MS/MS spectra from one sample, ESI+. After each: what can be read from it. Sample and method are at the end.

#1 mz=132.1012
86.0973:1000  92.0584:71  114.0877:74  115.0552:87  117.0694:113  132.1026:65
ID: Ion formula probably C6H14NO2+. This scan alone may not settle the call. Elutes at 315 s.

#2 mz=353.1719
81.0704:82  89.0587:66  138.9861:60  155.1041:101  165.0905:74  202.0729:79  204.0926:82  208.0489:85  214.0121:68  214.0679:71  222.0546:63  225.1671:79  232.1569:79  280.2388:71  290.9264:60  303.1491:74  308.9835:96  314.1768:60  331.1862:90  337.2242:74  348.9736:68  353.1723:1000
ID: Ion formula probably C20H26NaO4+. Elutes at 278 s.

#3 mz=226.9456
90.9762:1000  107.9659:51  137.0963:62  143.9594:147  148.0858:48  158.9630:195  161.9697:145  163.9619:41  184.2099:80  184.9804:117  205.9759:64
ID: Reads as inorganic or metal-containing ion. (p = 0.80). Elutes at 630 s.

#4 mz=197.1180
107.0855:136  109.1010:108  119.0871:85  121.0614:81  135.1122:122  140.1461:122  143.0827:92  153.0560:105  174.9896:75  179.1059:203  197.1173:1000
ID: Tentatively Loliolide, CC1(C)CC(O)CC2(C)OC(=O)C=C12 (C11H16O3, [M+H]+). Elutes at 169 s.

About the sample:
Mass spectrometer: maXis
Study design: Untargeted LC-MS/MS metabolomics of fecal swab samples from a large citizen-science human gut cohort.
Run type: blank
Project: AmericanGut3K dataset
